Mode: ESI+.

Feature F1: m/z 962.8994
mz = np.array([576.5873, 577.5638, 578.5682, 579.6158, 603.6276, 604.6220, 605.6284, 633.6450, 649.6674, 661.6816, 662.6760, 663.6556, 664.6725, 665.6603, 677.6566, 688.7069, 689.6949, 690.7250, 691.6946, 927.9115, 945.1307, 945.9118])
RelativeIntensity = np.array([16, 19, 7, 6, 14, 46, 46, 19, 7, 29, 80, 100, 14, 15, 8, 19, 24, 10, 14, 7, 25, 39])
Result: Best ion formula, uncertain: C61H118NO6+. The selected precursor is its M+2 isotope peak. Retention 1828 s.

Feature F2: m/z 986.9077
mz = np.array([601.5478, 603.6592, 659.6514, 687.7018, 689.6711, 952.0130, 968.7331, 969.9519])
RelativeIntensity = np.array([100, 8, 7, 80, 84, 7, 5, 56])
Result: Best ion formula, uncertain: C63H120NO6+. This scan alone may not settle the call. Retention 1830 s.

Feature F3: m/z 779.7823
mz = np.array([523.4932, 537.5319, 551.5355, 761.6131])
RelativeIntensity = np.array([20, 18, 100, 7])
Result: Best ion formula, uncertain: C51H103O4+. This scan alone may not settle the call. Retention 1833 s.
Peak formulas, by exact mass: 551.5355 C36H71O3+

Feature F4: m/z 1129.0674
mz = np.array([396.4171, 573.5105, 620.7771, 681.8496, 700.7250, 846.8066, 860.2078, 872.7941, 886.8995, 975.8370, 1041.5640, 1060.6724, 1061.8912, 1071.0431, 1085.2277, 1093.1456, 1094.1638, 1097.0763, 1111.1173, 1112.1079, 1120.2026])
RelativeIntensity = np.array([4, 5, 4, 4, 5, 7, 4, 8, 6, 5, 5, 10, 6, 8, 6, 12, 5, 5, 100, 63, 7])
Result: Best ion formula, uncertain: C73H140NO6+. The selected precursor is its M+2 isotope peak. Retention 1838 s.

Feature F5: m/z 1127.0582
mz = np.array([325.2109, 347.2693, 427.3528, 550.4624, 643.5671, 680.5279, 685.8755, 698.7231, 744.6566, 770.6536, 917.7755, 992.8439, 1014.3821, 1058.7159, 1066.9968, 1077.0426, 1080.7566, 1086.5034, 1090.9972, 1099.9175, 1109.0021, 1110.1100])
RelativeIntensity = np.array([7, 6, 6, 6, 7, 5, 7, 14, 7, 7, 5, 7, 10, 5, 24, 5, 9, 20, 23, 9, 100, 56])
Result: Best ion formula, uncertain: C73H140NO6+. This scan alone may not settle the call. Retention 1843 s.

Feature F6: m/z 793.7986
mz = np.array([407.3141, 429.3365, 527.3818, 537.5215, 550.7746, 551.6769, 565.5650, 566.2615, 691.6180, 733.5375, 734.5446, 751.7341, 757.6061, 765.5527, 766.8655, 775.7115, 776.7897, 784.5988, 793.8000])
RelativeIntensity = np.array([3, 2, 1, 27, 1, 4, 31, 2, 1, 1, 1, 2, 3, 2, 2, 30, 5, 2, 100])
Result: Best ion formula, uncertain: C52H105O4+. This scan alone may not settle the call. Retention 1846 s.

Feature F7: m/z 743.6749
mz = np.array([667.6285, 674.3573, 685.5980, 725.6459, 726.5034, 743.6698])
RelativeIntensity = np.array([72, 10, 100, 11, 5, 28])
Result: Best ion formula, uncertain: C49H88N2NaO+. This scan alone may not settle the call. Retention 1859 s.
Peak formulas, by exact mass: 743.6698 precursor; 685.5980 C45H78N2NaO+ (loss of C4H10)

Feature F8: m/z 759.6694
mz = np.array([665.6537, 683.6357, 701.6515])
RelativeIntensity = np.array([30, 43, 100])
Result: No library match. Tentative formulas, best first: C46H87N4O4+ 0.09. Retention 1863 s.

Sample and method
Source given for the study: soil microbial community
MS platform: LTQ Orbitrap Velos Pro
Study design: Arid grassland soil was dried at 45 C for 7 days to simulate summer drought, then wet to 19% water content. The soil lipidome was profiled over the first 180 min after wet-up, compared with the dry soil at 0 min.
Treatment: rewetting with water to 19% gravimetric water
Time: 10 min after wet-up
Method: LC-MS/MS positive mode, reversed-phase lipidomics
Material: arid grassland soil
Data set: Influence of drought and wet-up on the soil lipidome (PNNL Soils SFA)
